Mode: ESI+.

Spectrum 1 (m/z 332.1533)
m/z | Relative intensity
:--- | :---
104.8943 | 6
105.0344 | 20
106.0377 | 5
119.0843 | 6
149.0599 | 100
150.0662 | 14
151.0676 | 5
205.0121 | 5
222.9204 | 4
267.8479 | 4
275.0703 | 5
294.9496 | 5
[M+NH4]+ of C18H18O5; best candidate, uncertain: Diethylene glycol dibenzoate, O=C(OCCOCCOC(=O)c1ccccc1)c1ccccc1. Likely class: Benzene and substituted derivatives. RT = 5.9 min.
Structure candidates for C18H18O5 [M+NH4]+, most likely first: Diethylene glycol dibenzoate, O=C(OCCOCCOC(=O)c1ccccc1)c1ccccc1, p=0.54 | something else, p=0.46
Peak formulas, by exact mass: 105.0344 C7H5O+ | 119.0843 C9H11+ | 149.0599 C9H9O2+

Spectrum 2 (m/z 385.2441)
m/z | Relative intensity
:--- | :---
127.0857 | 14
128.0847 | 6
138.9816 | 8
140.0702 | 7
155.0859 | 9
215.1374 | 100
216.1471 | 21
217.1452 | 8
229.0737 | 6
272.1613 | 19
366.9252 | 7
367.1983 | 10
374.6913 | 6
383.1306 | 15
Best ion formula, uncertain: C18H33N4O5+. RT = 8.1 min.
Peak formulas, by exact mass: 127.0857 C6H11N2O+ | 140.0702 C7H10NO2+ | 155.0859 C12H11+ | 215.1374 C10H19N2O3+ | 217.1452 C11H21O4+

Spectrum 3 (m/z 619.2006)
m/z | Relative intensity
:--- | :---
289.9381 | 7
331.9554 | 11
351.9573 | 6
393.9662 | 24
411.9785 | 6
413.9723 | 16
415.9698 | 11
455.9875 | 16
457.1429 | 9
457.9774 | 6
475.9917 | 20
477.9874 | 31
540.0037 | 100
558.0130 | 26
Best ion formula, uncertain: C28H36NaO14+. This ion alone may not settle the call. Some main peaks are unassigned, so the spectrum may be mixed. RT = 8.6 min

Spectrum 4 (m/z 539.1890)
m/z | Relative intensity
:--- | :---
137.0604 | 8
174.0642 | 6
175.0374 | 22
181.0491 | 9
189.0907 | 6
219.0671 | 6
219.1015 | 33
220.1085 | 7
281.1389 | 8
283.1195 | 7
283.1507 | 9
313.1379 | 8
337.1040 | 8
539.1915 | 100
Ranked ion formulas (unconfirmed): C27H32NaO10+ (100% of fragment height). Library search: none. RT = 8.6 min

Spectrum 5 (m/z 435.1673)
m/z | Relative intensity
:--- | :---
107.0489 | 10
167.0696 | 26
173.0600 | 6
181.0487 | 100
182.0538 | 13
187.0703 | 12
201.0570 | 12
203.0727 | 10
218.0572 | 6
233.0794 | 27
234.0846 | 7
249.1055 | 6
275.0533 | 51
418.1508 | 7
C22H27O9+; most likely C22H26O9 as [M+H]+. No structure assigned. RT = 8.6 min.
Structure candidates for C22H26O9 [M+H]+, most likely first: Ciwujiatone, COc1cc(C(=O)C2COC(c3cc(OC)c(O)c(OC)c3)C2CO)cc(OC)c1O, p=0.38 | something else, p=0.62
Peak formulas, by exact mass: 107.0489 C7H7O+ | 167.0696 C9H11O3+ | 173.0600 C11H9O2+ | 181.0487 C9H9O4+ | 201.0570 C12H9O3+ | 203.0727 C12H11O3+ | 233.0794 C13H13O4+ | 275.0533 C14H11O6+

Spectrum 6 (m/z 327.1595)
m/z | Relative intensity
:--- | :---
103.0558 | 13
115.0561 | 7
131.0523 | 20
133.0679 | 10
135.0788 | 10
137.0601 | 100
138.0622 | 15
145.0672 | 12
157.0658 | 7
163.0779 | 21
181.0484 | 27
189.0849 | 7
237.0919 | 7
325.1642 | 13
C20H23O4+; most likely C20H22O4 as [M+H]+. No structure assigned. RT = 8.7 min.
Structure candidates for C20H26O6 [M+H-2H2O]+, most likely first: Secoisolariciresinol, COc1cc(CC(CO)C(CO)Cc2ccc(O)c(OC)c2)ccc1O, p=0.13 | COc1ccc(CC(CO)C(CO)Cc2ccc(O)c(OC)c2)cc1O (in silico), p=0.03 | something else, p=0.84
Peak formulas, by exact mass: 103.0558 C8H7+ | 115.0561 C9H7+ | 135.0788 C9H11O+ | 137.0601 C8H9O2+ | 157.0658 C11H9O+ | 181.0484 C9H9O4+ | 237.0919 C16H13O2+ (loss of C4H10O2)

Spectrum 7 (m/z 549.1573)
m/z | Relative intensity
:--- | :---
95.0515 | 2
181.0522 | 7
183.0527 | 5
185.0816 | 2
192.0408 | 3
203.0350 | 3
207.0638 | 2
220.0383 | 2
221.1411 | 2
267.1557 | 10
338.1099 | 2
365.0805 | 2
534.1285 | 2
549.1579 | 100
[M+Na]+ of C24H30O13; a weak lead is COc1cc(C(=O)OCC2OC(Oc3cc(OC)c(OC)c(OC)c3)C(O)C(O)C2O)cc(OC)c1O or something close to it. Likely class: Tannins. This ion alone may not settle the call. RT = 9.0 min.
Peak formulas, by exact mass: 185.0816 C9H13O4+ | 203.0350 C11H7O4+ | 267.1557 C13H24NaO4+ | 365.0805 C15H18NaO9+ | 549.1579 C24H30NaO13+ (precursor)

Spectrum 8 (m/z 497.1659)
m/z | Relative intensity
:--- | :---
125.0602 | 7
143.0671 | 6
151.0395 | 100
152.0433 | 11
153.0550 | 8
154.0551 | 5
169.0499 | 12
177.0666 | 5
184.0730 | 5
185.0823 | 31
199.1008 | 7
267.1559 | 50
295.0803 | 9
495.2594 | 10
Best ion formula, uncertain: C23H29O12+. RT = 9.0 min.
Structure candidates for C23H28O12 [M+H]+, most likely first: COc1cc(C(=O)OCC2OC(Oc3cc(OC)c(OC)c(OC)c3)C(O)C(O)C2O)ccc1O, p=0.14 | something else, p=0.86
Peak formulas, by exact mass: 125.0602 C7H9O2+ | 151.0395 C8H7O3+ | 153.0550 C8H9O3+ | 169.0499 C8H9O4+ | 185.0823 C9H13O4+ | 267.1559 C15H23O4+ | 295.0803 C14H15O7+

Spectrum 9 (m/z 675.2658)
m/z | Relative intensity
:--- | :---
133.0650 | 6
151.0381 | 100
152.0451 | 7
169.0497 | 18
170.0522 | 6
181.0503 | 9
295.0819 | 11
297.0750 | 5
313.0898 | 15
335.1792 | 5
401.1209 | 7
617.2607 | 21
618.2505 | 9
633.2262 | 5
Best ion formula, uncertain: C34H43O14+. RT = 9.1 min.
Structure candidates for C34H42O14 [M+H]+, most likely first: COc1cc(CC(CO)C(CO)Cc2ccc(OC3OC(COC(=O)c4ccc(O)c(OC)c4)C(O)C(O)C3O)c(OC)c2)ccc1O, p=0.19 | something else, p=0.81
Peak formulas, by exact mass: 133.0650 C9H9O+ | 151.0381 C8H7O3+ | 169.0497 C8H9O4+ | 181.0503 C9H9O4+ | 295.0819 C14H15O7+ | 297.0750 C17H13O5+ | 313.0898 C14H17O8+ | 335.1792 C26H23+ | 401.1209 C21H21O8+ | 617.2607 C32H41O12+ (loss of C2H2O2)

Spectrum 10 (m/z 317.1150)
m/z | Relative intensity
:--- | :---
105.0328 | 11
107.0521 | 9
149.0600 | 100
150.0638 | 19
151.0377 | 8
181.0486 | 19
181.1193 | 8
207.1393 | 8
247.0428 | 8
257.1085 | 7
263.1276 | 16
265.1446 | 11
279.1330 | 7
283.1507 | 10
Best ion formula, uncertain: C15H22ClO5+. This spectrum alone may not be enough to confirm it. RT = 9.1 min.
Peak formulas, by exact mass: 105.0328 C7H5O+ | 149.0600 C9H9O2+ | 151.0377 C8H7O3+ | 181.0486 C9H9O4+ | 207.1393 C13H19O2+ | 263.1276 C15H19O4+ (loss of H3ClO) | 265.1446 C15H21O4+ (loss of HClO)

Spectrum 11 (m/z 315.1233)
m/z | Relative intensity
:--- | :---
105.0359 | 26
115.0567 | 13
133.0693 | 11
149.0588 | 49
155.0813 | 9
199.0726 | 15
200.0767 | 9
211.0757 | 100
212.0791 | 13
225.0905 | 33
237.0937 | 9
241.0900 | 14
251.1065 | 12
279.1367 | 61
[M+H]+ of C18H18O5; a weak lead is Diethylene glycol dibenzoate, O=C(OCCOCCOC(=O)c1ccccc1)c1ccccc1 or something close to it. This scan alone may not settle the call. RT = 9.3 min.
Structure candidates for C18H18O5 [M+H]+, most likely first: Diethylene glycol dibenzoate, O=C(OCCOCCOC(=O)c1ccccc1)c1ccccc1, p=0.33 | something else, p=0.67
Peak formulas, by exact mass: 149.0588 C9H9O2+ | 211.0757 C14H11O2+ | 225.0905 C15H13O2+ (loss of C3H6O3) | 237.0937 C16H13O2+ (loss of C2H6O3) | 251.1065 C17H15O2+ (loss of CH2O2 + H2O)

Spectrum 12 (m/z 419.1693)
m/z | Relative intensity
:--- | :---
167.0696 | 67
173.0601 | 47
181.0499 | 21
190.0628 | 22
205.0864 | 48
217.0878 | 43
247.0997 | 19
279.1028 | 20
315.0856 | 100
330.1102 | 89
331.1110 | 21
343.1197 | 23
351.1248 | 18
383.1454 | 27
[M+H]+ of C22H26O8; probably syringaresinol, COc1cc(C2OCC3C(c4cc(OC)c(O)c(OC)c4)OCC23)cc(OC)c1O or a near isomer. RT = 9.4 min.
Structure candidates for C22H26O8 [M+H]+, most likely first: syringaresinol, COc1cc(C2OCC3C(c4cc(OC)c(O)c(OC)c4)OCC23)cc(OC)c1O, p=0.32 | something else, p=0.68
Peak formulas, by exact mass: 167.0696 C9H11O3+ | 173.0601 C11H9O2+ | 181.0499 C9H9O4+ | 205.0864 C12H13O3+ | 217.0878 C13H13O3+ | 315.0856 C17H15O6+ | 343.1197 C19H19O6+ (loss of C3H8O2) | 351.1248 C21H19O5+ (loss of CH8O3) | 383.1454 C22H23O6+ (loss of 2 H2O)

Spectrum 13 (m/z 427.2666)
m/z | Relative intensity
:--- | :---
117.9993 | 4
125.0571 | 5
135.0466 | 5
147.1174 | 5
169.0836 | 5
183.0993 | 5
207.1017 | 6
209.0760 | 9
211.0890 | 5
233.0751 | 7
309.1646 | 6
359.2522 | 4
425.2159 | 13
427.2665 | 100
No confident formula. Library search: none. RT = 9.4 min

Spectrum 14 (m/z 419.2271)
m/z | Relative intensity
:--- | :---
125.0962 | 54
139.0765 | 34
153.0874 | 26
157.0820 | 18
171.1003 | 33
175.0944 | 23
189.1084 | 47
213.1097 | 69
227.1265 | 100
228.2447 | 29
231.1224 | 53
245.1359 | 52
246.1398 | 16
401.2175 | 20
Best ion formula, uncertain: C20H35O9+. RT = 9.6 min.
Peak formulas, by exact mass: 125.0962 C8H13O+ | 139.0765 C8H11O2+ | 171.1003 C9H15O3+ | 175.0944 C8H15O4+ | 213.1097 C11H17O4+ | 227.1265 C12H19O4+ | 231.1224 C11H19O5+ | 245.1359 C12H21O5+ | 401.2175 C20H33O8+ (loss of H2O)

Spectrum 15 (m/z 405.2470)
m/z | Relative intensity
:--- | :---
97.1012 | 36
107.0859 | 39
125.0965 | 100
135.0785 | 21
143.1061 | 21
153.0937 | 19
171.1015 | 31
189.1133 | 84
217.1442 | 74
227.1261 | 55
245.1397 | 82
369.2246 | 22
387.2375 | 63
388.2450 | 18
Best ion formula, uncertain: C20H37O8+. RT = 9.7 min.
Peak formulas, by exact mass: 97.1012 C7H13+ | 107.0859 C8H11+ | 125.0965 C8H13O+ | 143.1061 C8H15O2+ | 171.1015 C9H15O3+ | 189.1133 C9H17O4+ | 217.1442 C11H21O4+ | 227.1261 C12H19O4+ | 245.1397 C12H21O5+ | 369.2246 C20H33O6+ (loss of 2 H2O) | 387.2375 C20H35O7+ (loss of H2O)

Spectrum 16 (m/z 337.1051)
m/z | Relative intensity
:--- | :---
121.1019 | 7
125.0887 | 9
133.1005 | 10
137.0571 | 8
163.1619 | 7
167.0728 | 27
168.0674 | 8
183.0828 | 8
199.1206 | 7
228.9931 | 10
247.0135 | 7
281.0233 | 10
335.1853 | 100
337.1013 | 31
Best ion formula, uncertain: C18H18NaO5+. This ion alone may not settle the call. Some main peaks are unassigned, so the spectrum may be mixed. RT = 9.7 min

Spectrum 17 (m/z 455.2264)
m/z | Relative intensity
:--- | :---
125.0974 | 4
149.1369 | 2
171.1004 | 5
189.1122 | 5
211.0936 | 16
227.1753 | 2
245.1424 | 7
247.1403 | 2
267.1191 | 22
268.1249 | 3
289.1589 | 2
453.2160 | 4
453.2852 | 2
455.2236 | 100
Best ion formula, uncertain: C21H36NaO9+. RT = 9.7 min.
Peak formulas, by exact mass: 125.0974 C8H13O+ | 189.1122 C9H17O4+ | 211.0936 C9H16NaO4+ | 267.1191 C12H20NaO5+ | 455.2236 C21H36NaO9+ (precursor)

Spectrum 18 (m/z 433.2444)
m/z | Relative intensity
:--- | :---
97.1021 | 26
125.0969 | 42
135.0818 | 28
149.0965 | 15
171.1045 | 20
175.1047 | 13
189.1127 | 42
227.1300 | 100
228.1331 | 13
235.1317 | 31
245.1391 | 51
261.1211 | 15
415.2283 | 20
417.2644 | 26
Best ion formula, uncertain: C21H37O9+. RT = 9.8 min.
Peak formulas, by exact mass: 97.1021 C7H13+ | 125.0969 C8H13O+ | 135.0818 C9H11O+ | 149.0965 C10H13O+ | 189.1127 C9H17O4+ | 227.1300 C12H19O4+ | 235.1317 C14H19O3+ | 245.1391 C12H21O5+ | 415.2283 C21H35O8+ (loss of H2O)

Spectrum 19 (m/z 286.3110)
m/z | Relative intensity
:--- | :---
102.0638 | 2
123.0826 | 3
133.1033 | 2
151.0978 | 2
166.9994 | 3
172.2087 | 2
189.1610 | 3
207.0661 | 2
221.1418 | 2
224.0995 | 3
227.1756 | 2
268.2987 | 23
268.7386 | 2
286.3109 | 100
Best ion formula, uncertain: C18H40NO+. RT = 10.0 min.
Peak formulas, by exact mass: 268.2987 C18H38N+ (loss of H2O) | 286.3109 C18H40NO+ (precursor)

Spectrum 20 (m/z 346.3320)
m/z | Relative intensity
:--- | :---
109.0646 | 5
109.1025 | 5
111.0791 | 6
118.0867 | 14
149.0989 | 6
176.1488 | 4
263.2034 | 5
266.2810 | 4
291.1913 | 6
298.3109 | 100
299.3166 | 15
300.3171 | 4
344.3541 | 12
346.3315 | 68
Best ion formula, uncertain: C20H44NO3+. RT = 10.1 min.
Structure candidates, most likely first: Glycol stearate, CCCCCCCCCCCCCCCCCC(=O)OCCO as [M+NH4]+, p=0.07 | N,N-bis(hydroxymethyl)octadecan-1-amine oxide, CCCCCCCCCCCCCCCCCC[N+]([O-])(CO)CO as [M+H]+, p=0.04 | N,N-bis(2-hydroxyethyl)hexadecan-1-amine oxide, CCCCCCCCCCCCCCCC[N+]([O-])(CCO)CCO as [M+H]+, p=0.03 | something else, p=0.86
Peak formulas, by exact mass: 109.0646 C7H9O+ | 109.1025 C8H13+ | 111.0791 C7H11O+ | 118.0867 C5H12NO2+ | 298.3109 C19H40NO+ (loss of CH4O2) | 346.3315 C20H44NO3+ (precursor)

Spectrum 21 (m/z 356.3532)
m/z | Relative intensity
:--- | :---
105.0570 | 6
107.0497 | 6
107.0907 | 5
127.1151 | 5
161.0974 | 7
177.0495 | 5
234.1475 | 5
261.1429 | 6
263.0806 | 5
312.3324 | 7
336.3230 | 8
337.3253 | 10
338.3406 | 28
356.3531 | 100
Best ion formula, uncertain: C22H46NO2+. RT = 10.2 min

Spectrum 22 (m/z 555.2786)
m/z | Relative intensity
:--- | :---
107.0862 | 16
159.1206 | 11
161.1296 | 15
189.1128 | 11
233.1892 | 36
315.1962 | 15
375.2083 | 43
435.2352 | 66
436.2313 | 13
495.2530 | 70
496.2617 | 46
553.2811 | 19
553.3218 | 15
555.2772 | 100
Mass differences fit C2H4O2 to 495.2530. Fragments with one fitting formula: 107.0862 C8H11+. No confident formula. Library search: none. RT = 10.2 min

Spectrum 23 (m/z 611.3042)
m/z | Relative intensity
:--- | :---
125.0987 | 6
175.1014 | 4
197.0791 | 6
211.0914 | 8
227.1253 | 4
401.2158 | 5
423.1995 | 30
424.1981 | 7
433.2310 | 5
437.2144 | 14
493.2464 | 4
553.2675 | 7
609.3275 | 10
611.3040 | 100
Best ion formula, uncertain: C29H48NaO12+. RT = 10.3 min

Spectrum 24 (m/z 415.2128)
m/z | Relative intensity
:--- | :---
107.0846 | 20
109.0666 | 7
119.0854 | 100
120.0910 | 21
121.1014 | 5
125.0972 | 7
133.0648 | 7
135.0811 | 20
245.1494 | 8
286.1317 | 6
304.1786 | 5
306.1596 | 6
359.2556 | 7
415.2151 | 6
Best ion formula, uncertain: C24H31O6+. This scan alone may not settle the call. RT = 10.4 min.
Peak formulas, by exact mass: 107.0846 C8H11+ | 109.0666 C7H9O+ | 119.0854 C9H11+ | 121.1014 C9H13+ | 125.0972 C8H13O+ | 133.0648 C9H9O+ | 135.0811 C9H11O+ | 415.2151 C24H31O6+ (precursor)

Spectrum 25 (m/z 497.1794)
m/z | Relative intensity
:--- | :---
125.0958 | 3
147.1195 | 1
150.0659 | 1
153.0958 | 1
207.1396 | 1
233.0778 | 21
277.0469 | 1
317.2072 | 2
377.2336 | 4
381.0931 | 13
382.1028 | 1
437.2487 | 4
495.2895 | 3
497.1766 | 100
C25H30NaO9+; most likely C25H30O9 as [M+Na]+. No structure assigned. Likely class: Benzene and substituted derivatives. This scan alone may not settle the call. RT = 10.4 min.
Peak formulas, by exact mass: 125.0958 C8H13O+ | 207.1396 C13H19O2+ | 233.0778 C11H14NaO4+ | 277.0469 C15H10NaO4+ | 381.0931 C19H18NaO7+ | 497.1766 C25H30NaO9+ (precursor)

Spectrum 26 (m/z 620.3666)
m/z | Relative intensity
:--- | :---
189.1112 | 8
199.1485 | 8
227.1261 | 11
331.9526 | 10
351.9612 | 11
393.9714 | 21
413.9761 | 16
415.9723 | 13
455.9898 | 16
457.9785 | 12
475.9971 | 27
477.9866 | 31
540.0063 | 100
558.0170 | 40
Best ion formula, uncertain: C30H54NO12+. This ion alone may not settle the call. Some main peaks are unassigned, so the spectrum may be mixed. RT = 10.4 min

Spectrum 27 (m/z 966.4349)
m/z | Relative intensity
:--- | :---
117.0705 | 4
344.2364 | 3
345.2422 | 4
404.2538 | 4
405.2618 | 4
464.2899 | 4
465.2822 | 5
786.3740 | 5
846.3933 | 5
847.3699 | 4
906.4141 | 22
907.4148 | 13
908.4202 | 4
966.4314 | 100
Mass differences fit C2H4O2 to 906.4141, C6H12O6 to 786.3740. No confident formula. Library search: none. RT = 10.6 min

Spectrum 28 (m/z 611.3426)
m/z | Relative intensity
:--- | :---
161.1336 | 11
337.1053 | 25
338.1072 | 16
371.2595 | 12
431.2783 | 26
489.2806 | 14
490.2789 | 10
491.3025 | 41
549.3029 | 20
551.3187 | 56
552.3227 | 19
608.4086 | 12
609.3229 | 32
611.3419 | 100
Mass differences fit C2H4O2 to 551.3187, C6H12O6 to 431.2783. No confident formula. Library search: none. RT = 10.9 min

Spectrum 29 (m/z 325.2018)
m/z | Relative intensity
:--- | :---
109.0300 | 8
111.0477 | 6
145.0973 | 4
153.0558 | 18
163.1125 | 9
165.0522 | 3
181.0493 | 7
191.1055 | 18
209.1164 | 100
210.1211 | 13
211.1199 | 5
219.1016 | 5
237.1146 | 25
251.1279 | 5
C18H29O5+; most likely C18H28O5 as [M+H]+. No structure assigned. RT = 10.9 min.
Peak formulas, by exact mass: 109.0300 C6H5O2+ | 153.0558 C8H9O3+ | 163.1125 C11H15O+ | 181.0493 C9H9O4+ | 191.1055 C12H15O2+ | 209.1164 C12H17O3+ | 237.1146 C13H17O4+ (loss of C5H12O) | 251.1279 C14H19O4+ (loss of C4H10O)

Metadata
Species named by the depositors: Colostethus panamansis
Acquired on: maXis
Sample metadata: medium: R2A broth; extract: ethyl acetate; setting: ventral skin
Dataset: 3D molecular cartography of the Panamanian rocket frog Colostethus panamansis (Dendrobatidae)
